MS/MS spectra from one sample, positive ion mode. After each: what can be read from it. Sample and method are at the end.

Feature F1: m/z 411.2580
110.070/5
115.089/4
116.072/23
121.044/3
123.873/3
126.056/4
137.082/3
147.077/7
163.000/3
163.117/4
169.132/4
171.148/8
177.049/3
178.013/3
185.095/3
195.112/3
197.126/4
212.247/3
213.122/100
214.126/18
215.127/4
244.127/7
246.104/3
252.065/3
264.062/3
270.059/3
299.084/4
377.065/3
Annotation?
Ion formula probably C20H35N4O5+. (p = 0.58). Eluted at 112 s.
Possible structures for C20H34N4O5 [M+H]+ (probability): CC(C)C(N)C(=O)NC(C(=O)N1CCCC1C(=O)N1CCCC1C(=O)O)C(C)C: 0.44; other: 0.56
Peaks: 110.070 = C5H8N3+; 116.072 = C5H10NO2+; 147.077 = C5H11N2O3+

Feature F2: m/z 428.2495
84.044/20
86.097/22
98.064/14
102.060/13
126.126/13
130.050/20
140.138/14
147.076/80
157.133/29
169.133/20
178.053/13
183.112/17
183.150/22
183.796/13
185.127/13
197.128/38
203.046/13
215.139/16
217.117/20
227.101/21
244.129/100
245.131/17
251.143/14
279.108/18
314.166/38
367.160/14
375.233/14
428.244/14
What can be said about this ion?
Ion formula probably C19H34N5O6+. The call may need more than this one scan. (p = 0.57). Eluted at 105 s.
Peaks: 84.044 = C4H6NO+; 86.097 = C5H12N+; 126.126 = C8H16N+; 130.050 = C5H8NO3+; 157.133 = C8H17N2O+; 183.150 = C10H19N2O+; 203.046 = C10H7N2O3+; 215.139 = C10H19N2O3+; 314.166 = C16H20N5O2+

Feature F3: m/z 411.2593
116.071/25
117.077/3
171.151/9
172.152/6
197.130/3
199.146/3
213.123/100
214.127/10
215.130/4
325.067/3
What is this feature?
[M+H]+ of C20H34N4O5; probably CC(C)C(N)C(=O)NC(C(=O)N1CCCC1C(=O)N1CCCC1C(=O)O)C(C)C or a near isomer. Class: Polypeptides. (p = 0.74). Eluted at 121 s.
Possible structures for C20H34N4O5 [M+H]+ (probability): CC(C)C(N)C(=O)NC(C(=O)N1CCCC1C(=O)N1CCCC1C(=O)O)C(C)C: 0.74; other: 0.26
Peaks: 116.071 = C5H10NO2+; 171.151 = C9H19N2O+; 213.123 = C10H17N2O3+

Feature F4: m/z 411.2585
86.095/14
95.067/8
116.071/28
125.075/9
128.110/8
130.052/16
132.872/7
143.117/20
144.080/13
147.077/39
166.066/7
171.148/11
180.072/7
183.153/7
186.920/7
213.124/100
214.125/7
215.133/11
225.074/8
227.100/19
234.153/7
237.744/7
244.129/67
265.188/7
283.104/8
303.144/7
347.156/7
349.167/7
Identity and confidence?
[M+H]+ of C20H34N4O5; a weak lead is CC(C)C(N)C(=O)NC(C(=O)N1CCCC1C(=O)N1CCCC1C(=O)O)C(C)C or something close to it. This scan alone may not settle the call. (p = 0.56). Eluted at 89 s.
Possible structures for C20H34N4O5 [M+H]+ (probability): CC(C)C(N)C(=O)NC(C(=O)N1CCCC1C(=O)N1CCCC1C(=O)O)C(C)C: 0.56; other: 0.44
Peaks: 86.095 = C5H12N+; 116.071 = C5H10NO2+; 130.052 = C5H8NO3+; 143.117 = C7H15N2O+; 144.080 = C10H10N+; 147.077 = C5H11N2O3+; 166.066 = C12H8N+; 213.124 = C10H17N2O3+; 244.129 = C10H18N3O4+; 265.188 = C10H25N4O4+; 283.104 = C11H15N4O5+

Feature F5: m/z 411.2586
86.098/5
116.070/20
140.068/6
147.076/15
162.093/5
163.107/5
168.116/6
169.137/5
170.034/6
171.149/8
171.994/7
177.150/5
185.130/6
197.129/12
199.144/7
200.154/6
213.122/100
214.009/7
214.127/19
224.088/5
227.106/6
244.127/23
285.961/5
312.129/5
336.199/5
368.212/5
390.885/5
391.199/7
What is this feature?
Likely formula C20H34N4O5 ([M+H]+, ion C20H35N4O5+). This scan alone may not settle the call. (p = 0.75). Eluted at 106 s.
Possible structures for C20H34N4O5 [M+H]+ (probability): CC(C)C(N)C(=O)NC(C(=O)N1CCCC1C(=O)N1CCCC1C(=O)O)C(C)C: 0.36; other: 0.64
Peaks: 86.098 = C5H12N+; 116.070 = C5H10NO2+; 147.076 = C5H11N2O3+; 162.093 = C10H12NO+; 163.107 = C6H15N2O3+; 171.149 = C9H19N2O+; 177.150 = C9H21O3+; 185.130 = C9H17N2O2+; 197.129 = C10H17N2O2+; 199.144 = C10H19N2O2+

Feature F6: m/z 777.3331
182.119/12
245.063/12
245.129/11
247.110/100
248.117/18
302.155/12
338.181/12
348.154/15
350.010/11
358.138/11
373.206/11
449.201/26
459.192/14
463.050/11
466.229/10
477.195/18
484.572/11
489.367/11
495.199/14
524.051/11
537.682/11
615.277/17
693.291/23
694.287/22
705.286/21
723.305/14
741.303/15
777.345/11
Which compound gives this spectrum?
Precursor loses 3 H2O to 723.305, C6H10O5 to 615.277. Eluted at 109 s.

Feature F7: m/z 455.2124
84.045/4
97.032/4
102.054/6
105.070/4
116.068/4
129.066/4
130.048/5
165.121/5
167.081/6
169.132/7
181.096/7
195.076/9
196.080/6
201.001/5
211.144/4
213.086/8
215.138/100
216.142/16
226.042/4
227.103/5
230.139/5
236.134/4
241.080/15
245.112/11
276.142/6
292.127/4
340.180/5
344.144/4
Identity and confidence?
Likely formula C20H30N4O8 ([M+H]+, ion C20H31N4O8+). This scan alone may not settle the call. (p = 0.81). Eluted at 146 s.
Possible structures for C20H30N4O8 [M+H]+ (probability): CC(C)C(NC(=O)C1CCCN1C(=O)C(CCC(=O)O)NC(=O)C1CCC(=O)N1)C(=O)O (in silico): 0.13; other: 0.87
Peaks: 84.045 = C4H6NO+; 105.070 = C8H9+; 167.081 = C8H11N2O2+; 195.076 = C9H11N2O3+; 211.144 = C11H19N2O2+; 213.086 = C9H13N2O4+; 215.138 = C10H19N2O3+; 227.103 = C10H15N2O4+; 230.139 = C11H20NO4+; 340.180 = C17H26NO6+; 344.144 = C14H22N3O7+

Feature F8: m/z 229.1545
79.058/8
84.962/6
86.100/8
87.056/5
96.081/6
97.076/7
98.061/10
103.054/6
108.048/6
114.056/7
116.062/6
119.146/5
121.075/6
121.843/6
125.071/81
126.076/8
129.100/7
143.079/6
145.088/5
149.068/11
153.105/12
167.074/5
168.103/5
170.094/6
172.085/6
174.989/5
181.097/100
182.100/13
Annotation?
Ion formula probably C11H21N2O3+. The call may need more than this one scan. (p = 0.52). Eluted at 142 s.
Peaks: 87.056 = C3H7N2O+; 96.081 = C6H10N+; 97.076 = C5H9N2+; 98.061 = C5H8NO+; 103.054 = C8H7+; 114.056 = C5H8NO2+; 121.075 = C7H9N2+; 125.071 = C6H9N2O+; 145.088 = C7H13O3+ (loss of C4H8N2); 168.103 = C9H14NO2+ (loss of C2H7NO); 181.097 = C9H13N2O2+ (loss of C2H8O)

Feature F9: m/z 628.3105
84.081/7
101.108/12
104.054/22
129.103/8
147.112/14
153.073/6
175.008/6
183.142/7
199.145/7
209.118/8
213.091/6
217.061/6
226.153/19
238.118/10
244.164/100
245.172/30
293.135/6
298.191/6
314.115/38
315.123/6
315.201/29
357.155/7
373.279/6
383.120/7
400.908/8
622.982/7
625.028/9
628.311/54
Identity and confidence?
Likely formula C27H45N7O8S ([M+H]+, ion C27H46N7O8S+). Class: Polypeptides. This scan alone may not settle the call. (p = 0.90). Eluted at 103 s.
Possible structures for C27H45N7O8S [M+H]+ (probability): CSCCC(NC(=O)C(C)NC(=O)C1CCC(=O)N1)C(=O)NC(C)C(=O)N1CCCC1C(=O)NC(CCCCN)C(=O)O (in silico): 0.18; other: 0.82
Peaks: 84.081 = C5H10N+; 101.108 = C5H13N2+; 104.054 = C4H10NS+; 129.103 = C6H13N2O+; 147.112 = C6H15N2O2+; 199.145 = C10H19N2O2+; 244.164 = C11H22N3O3+; 628.311 = C27H46N7O8S+ precursor

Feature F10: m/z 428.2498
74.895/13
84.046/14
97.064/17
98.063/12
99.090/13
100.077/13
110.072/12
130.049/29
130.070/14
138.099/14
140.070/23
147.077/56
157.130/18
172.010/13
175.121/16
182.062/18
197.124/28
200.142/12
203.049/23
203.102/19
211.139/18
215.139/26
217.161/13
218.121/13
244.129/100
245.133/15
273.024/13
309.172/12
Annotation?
Ion formula probably C19H34N5O6+. The call may need more than this one scan. (p = 0.57). Eluted at 134 s.
Peaks: 84.046 = C4H6NO+; 100.077 = C5H10NO+; 110.072 = C5H8N3+; 130.049 = C5H8NO3+; 140.070 = C7H10NO2+; 147.077 = C5H11N2O3+; 182.062 = C12H8NO+; 197.124 = C5H17N4O4+; 203.102 = C8H15N2O4+; 211.139 = C6H19N4O4+; 215.139 = C10H19N2O3+; 217.161 = C15H21O+; 218.121 = C13H16NO2+

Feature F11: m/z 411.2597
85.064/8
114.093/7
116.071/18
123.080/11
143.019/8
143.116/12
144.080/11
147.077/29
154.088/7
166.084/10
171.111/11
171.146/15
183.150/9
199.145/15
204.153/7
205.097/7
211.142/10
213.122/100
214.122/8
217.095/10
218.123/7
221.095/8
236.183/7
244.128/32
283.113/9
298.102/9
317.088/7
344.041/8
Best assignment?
[M+H]+ of C20H34N4O5; probably CC(C)C(N)C(=O)NC(C(=O)N1CCCC1C(=O)N1CCCC1C(=O)O)C(C)C or a near isomer. This scan alone may not settle the call. (p = 0.73). Eluted at 100 s.
Possible structures for C20H34N4O5 [M+H]+ (probability): CC(C)C(N)C(=O)NC(C(=O)N1CCCC1C(=O)N1CCCC1C(=O)O)C(C)C: 0.73; other: 0.27
Peaks: 85.064 = C5H9O+; 114.093 = C6H12NO+; 116.071 = C5H10NO2+; 123.080 = C8H11O+; 144.080 = C10H10N+; 147.077 = C5H11N2O3+; 154.088 = C8H12NO2+; 183.150 = C10H19N2O+; 199.145 = C10H19N2O2+; 205.097 = C11H13N2O2+; 211.142 = C6H19N4O4+; 214.122 = C14H16NO+; 217.095 = C7H13N4O4+; 244.128 = C10H18N3O4+

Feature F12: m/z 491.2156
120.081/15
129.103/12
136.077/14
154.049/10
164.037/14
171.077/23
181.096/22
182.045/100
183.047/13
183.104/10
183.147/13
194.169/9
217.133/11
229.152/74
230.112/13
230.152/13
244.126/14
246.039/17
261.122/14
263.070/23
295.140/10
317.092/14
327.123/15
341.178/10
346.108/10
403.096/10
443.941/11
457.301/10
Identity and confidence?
Likely formula C20H34N4O8S ([M+H]+, ion C20H35N4O8S+). This scan alone may not settle the call. (p = 0.87). Eluted at 101 s.
Peaks: 120.081 = C8H10N+; 129.103 = C6H13N2O+; 136.077 = C8H10NO+; 171.077 = C7H11N2O3+; 181.096 = C9H13N2O2+; 182.045 = C8H8NO4+; 230.112 = C9H16N3O4+; 230.152 = C10H20N3O3+; 317.092 = C11H17N4O5S+

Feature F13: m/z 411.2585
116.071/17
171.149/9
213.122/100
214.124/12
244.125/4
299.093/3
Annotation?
[M+H]+ of C20H34N4O5; probably CC(C)C(N)C(=O)NC(C(=O)N1CCCC1C(=O)N1CCCC1C(=O)O)C(C)C or a near isomer. Class: Polypeptides. (p = 0.75). Eluted at 120 s.
Possible structures for C20H34N4O5 [M+H]+ (probability): CC(C)C(N)C(=O)NC(C(=O)N1CCCC1C(=O)N1CCCC1C(=O)O)C(C)C: 0.75; other: 0.25
Peaks: 116.071 = C5H10NO2+; 171.149 = C9H19N2O+

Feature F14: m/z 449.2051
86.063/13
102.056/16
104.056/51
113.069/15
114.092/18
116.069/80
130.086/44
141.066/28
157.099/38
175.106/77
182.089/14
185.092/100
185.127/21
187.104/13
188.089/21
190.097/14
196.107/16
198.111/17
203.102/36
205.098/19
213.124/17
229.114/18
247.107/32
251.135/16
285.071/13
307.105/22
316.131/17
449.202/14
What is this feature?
[M+H]+ of C18H32N4O7S; a weak lead is CSCCC(NC(=O)C(NC(=O)C(N)C(C)O)C(C)O)C(=O)N1CCCC1C(=O)O or something close to it. Class: Carboxylic acids and derivatives. This scan alone may not settle the call. (p = 0.53). Eluted at 116 s.
Possible structures for C18H32N4O7S [M+H]+ (probability): CSCCC(NC(=O)C(NC(=O)C(N)C(C)O)C(C)O)C(=O)N1CCCC1C(=O)O: 0.53; other: 0.47
Peaks: 102.056 = C4H8NO2+; 114.092 = C6H12NO+; 130.086 = C6H12NO2+; 141.066 = C6H9N2O2+; 157.099 = C7H13N2O2+; 175.106 = C7H15N2O3+; 185.092 = C8H13N2O3+; 185.127 = C9H17N2O2+; 190.097 = C10H12N3O+; 198.111 = C5H16N3O5+; 203.102 = C8H15N2O4+; 205.098 = C11H13N2O2+; 213.124 = C10H17N2O3+; 247.107 = C8H15N4O5+; 285.071 = C11H13N2O7+; 307.105 = C10H19N4O5S+

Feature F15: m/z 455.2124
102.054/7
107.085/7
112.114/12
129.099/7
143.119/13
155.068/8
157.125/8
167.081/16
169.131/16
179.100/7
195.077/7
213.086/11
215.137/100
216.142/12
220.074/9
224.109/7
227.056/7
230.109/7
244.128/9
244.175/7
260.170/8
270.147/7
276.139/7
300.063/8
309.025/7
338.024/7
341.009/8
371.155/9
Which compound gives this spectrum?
Composition C20H31N4O8+; not identified further. This scan alone may not settle the call. Eluted at 115 s.

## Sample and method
Organism: Staphylococcus aureus
Instrument: maxis
Preparation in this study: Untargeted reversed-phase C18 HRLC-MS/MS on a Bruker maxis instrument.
Medium: RPMI
Study: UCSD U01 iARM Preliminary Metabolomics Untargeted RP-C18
